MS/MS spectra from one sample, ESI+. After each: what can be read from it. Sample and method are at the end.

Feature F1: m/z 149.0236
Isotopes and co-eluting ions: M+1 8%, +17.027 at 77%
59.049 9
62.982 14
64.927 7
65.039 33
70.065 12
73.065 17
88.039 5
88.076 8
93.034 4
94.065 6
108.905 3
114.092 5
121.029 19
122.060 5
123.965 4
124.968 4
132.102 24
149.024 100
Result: Mass differences fit CO to 121.029. Small ions: 93.034 C6H5O+, 88.039 C3H6NO2+, 70.065 C4H8N+. Formula: undetermined. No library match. It comes off at 1.7 min. CE 53.

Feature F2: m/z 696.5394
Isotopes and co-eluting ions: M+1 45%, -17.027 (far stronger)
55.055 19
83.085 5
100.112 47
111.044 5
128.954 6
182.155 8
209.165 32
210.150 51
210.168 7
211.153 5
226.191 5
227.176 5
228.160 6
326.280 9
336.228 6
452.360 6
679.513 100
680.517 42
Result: Tentatively O=C1CCCCC(=O)NCCCCCCNC(=O)CCCCC(=O)NCCCCCCNC(=O)CCCCC(=O)NCCCCCCN1 or a related isomer (C36H66N6O6, [M+NH4]+). Estimated probability 0.51. It comes off at 1.8 min. CE 53.
Chance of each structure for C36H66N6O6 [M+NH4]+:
- O=C1CCCCC(=O)NCCCCCCNC(=O)CCCCC(=O)NCCCCCCNC(=O)CCCCC(=O)NCCCCCCN1 (0.35)
- none of these (0.65)
Peaks:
- m/z 55.055 C4H7+
- m/z 83.085 C6H11+
- m/z 100.112 C6H14N+
- m/z 111.044 C6H7O2+
- m/z 182.155 C11H20NO+
- m/z 209.165 C12H21N2O+
- m/z 210.150 C12H20NO2+
- m/z 226.191 C12H24N3O+
- m/z 227.176 C12H23N2O2+
- m/z 228.160 C12H22NO3+
- m/z 336.228 C18H30N3O3+
- m/z 452.360 C24H46N5O3+
- m/z 679.513 C36H67N6O6+ loss of NH3

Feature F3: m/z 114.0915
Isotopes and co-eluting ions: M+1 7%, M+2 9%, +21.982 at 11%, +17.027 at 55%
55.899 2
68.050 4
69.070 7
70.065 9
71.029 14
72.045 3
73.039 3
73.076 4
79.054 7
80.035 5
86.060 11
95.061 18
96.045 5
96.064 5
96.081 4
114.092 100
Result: Ion formula C6H12NO+; adduct and structure open. It comes off at 1.7 min. CE 53.

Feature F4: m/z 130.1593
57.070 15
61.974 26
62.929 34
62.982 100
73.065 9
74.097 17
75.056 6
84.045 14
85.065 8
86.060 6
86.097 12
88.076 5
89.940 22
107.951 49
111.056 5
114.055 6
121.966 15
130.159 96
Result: Ion formula probably C8H20N+. The spectrum may be mixed. It comes off at 1.7 min. CE 53.

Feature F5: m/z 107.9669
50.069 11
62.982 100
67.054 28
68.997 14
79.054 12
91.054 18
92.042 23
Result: Formula: undetermined. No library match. It comes off at 1.7 min. CE 53.

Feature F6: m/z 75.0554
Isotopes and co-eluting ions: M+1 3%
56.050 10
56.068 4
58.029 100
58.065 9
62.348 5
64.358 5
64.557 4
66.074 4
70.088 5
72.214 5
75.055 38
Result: Ion C2H7N2O+, likely [M+H]+ of C2H6N2O; structure open. Estimated probability 0.79. It comes off at 1.7 min. CE 53.
Chance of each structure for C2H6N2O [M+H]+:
- Acethydrazide, CC(=O)NN (0.16)
- Glycinamide, NCC(N)=O (0.05)
- Methylurea, CNC(N)=O (0.04)
- none of these (0.75)
Peaks:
- m/z 58.029 C2H4NO+ loss of NH3
- m/z 75.055 C2H7N2O+ precursor

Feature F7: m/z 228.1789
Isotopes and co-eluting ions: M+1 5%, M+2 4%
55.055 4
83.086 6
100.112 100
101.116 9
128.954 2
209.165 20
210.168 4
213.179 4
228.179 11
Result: [M+H]+ of C12H22N2O2; best candidate, uncertain: 1,8-diazacyclotetradecane-2,7-dione, O=C1CCCCC(=O)NCCCCCCN1. The selected precursor is its M+1 isotope peak. Estimated probability 0.59. It comes off at 1.7 min. CE 53.

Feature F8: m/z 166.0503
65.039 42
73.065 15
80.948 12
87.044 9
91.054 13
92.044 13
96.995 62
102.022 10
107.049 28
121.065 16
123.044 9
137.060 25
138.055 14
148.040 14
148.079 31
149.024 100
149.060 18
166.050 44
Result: Ion C8H8NO3+, likely [M+H]+ of C8H7NO3; structure open. Estimated probability 0.84. The spectrum may be mixed. It comes off at 1.6 min. CE 53.
Peaks:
- m/z 65.039 C5H5+
- m/z 91.054 C7H7+ loss of CHNO3
- m/z 107.049 C7H7O+ loss of CHNO2
- m/z 123.044 C7H7O2+ loss of HNCO
- m/z 138.055 C7H8NO2+ loss of CO
- m/z 148.040 C8H6NO2+ loss of H2O
- m/z 149.024 C8H5O3+ loss of NH3
- m/z 166.050 C8H8NO3+ precursor

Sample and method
Study organism: Mus musculus
Acquired on: Thermo Q Exactive Orbitrap
Study design: Germ-free NOD mice were colonized with stool microbiota from human trial participants who did or did not respond to short-chain fatty acid biotherapy. Stool metabolomes of the pups were compared between mice receiving responder and non-responder microbiota.
This injection: chromatography: HILIC; Merck SeQuant ZIC-pHILIC (150 x 2.1mm,5um); material: Feces
Title: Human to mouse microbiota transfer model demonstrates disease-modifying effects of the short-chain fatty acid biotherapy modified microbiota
